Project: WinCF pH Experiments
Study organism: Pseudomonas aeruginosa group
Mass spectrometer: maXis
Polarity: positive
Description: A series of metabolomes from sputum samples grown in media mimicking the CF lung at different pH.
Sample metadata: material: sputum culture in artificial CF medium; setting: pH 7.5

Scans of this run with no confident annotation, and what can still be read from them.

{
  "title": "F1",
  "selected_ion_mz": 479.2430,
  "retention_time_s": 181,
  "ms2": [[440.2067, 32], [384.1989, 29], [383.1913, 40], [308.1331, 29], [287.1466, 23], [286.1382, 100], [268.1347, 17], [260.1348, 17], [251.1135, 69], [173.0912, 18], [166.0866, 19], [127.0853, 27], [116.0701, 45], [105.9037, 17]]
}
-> By mass alone: 116.0701 C5H10NO2+.

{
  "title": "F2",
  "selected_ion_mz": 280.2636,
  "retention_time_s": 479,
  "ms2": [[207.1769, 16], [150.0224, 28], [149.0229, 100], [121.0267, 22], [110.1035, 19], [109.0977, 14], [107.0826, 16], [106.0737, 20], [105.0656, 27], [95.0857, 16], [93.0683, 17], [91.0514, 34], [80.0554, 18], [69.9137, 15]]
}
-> Tentative composition C18H34NO+. Some main peaks are unassigned, so the spectrum may be mixed.

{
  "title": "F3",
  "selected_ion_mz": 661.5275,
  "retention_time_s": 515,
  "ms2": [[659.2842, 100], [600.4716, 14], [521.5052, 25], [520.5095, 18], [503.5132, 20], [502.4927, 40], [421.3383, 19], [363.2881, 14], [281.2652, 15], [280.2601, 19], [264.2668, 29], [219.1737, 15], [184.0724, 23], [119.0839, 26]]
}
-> Tentative composition C36H74N2O6P+.

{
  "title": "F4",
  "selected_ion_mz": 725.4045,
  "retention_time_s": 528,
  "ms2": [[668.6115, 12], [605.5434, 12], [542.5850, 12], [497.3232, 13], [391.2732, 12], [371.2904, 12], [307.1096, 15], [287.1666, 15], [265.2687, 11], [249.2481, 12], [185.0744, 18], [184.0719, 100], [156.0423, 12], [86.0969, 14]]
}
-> By mass alone: 86.0969 C5H12N+.

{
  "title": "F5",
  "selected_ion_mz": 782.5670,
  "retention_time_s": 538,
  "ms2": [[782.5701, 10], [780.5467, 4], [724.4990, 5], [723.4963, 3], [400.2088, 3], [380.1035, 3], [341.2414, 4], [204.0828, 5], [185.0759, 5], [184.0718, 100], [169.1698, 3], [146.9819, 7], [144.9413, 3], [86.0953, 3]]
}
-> Ion formula C44H81NO8P+; adduct and structure open. Likely class: Glycerophospholipids. This scan alone may not settle the call.
Assigned peaks: 184.0718 C9H12O4+• | 782.5701 C44H81NO8P+ (precursor)

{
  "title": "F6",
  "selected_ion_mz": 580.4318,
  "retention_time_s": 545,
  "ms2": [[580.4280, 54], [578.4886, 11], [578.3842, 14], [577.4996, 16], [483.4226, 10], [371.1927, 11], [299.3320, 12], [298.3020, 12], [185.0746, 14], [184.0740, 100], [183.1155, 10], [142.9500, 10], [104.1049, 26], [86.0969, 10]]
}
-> By mass alone: 86.0969 C5H12N+.

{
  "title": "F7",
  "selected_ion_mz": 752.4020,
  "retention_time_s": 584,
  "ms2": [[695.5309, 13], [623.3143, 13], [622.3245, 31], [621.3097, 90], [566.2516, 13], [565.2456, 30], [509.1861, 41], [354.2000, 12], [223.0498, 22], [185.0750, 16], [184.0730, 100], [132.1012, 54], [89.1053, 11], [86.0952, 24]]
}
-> Unknown.

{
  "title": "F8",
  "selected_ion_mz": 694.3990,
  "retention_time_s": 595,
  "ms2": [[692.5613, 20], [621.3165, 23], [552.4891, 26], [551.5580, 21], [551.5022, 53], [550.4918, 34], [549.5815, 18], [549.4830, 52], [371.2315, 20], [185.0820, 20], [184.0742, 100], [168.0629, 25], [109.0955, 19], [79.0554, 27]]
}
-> Unassigned.

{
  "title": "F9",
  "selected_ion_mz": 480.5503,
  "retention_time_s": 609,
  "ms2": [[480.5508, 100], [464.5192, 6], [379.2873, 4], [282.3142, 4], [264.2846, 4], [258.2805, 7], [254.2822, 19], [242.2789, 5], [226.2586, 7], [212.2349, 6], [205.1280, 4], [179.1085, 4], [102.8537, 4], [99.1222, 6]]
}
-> Tentative composition C33H70N+.

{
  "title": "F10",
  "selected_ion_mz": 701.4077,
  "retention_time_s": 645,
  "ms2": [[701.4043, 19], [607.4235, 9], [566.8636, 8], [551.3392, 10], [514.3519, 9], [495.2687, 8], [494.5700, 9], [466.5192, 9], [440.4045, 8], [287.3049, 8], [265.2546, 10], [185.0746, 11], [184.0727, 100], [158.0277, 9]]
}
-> No annotation.

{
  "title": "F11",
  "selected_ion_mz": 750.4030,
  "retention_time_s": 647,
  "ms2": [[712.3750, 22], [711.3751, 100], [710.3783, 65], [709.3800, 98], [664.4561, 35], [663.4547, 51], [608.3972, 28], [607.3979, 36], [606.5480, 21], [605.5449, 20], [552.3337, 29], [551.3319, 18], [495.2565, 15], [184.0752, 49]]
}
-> Ranked ion formulas (unconfirmed): C37H61NNaO13+ (66% of fragment height).

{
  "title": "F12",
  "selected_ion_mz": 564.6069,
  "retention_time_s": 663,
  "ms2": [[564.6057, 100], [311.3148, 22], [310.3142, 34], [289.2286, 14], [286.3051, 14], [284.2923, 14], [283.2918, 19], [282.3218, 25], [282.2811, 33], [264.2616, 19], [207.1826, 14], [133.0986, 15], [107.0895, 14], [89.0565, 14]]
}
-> Tentative composition C38H78NO+. This scan alone may not settle the call. Some main peaks are unassigned, so the spectrum may be mixed.

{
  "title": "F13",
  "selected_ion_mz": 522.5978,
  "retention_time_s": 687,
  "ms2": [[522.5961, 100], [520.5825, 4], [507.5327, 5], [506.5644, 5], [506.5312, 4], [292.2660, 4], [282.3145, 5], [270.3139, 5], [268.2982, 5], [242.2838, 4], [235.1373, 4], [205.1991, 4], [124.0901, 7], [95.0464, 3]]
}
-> Tentative composition C36H76N+.

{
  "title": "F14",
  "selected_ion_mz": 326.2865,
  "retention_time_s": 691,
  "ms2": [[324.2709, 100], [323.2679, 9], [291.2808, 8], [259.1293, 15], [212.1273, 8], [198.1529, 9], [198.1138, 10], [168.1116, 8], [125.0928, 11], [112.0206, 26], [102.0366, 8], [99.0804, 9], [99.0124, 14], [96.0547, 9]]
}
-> By mass alone: 96.0547 C4H6N3+.

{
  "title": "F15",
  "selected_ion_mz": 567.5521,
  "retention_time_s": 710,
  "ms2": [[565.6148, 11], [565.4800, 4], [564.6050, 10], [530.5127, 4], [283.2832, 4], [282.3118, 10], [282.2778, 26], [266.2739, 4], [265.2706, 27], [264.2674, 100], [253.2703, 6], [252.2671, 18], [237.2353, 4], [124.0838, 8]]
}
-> Tentatively the lipid Cer 36:1;O2 (C36H71NO3, [M+H]+). What was isolated is the M+1 isotope of that ion.

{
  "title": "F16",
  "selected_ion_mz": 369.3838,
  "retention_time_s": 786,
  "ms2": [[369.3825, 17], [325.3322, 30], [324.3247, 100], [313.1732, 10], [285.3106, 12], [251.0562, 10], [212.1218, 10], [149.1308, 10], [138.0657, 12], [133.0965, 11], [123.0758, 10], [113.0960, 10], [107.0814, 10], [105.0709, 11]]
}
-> Tentative composition C23H49N2O+.
Candidates for C23H48N2O [M+H]+, with the chance of each: Stearamidopropyl dimethylamine, CCCCCCCCCCCCCCCCCC(=O)NCCCN(C)C 32% | N-[3-(dimethylamino)propyl]-16-methylheptadecanamide, CC(C)CCCCCCCCCCCCCCC(=O)NCCCN(C)C 17% | N-[1-(dimethylamino)propan-2-yl]octadecanamide, CCCCCCCCCCCCCCCCCC(=O)NC(C)CN(C)C 4% | other 47%
Assigned peaks: 113.0960 C7H13O+ | 324.3247 C21H42NO+ (loss of C2H7N) | 369.3825 C23H49N2O+ (precursor)
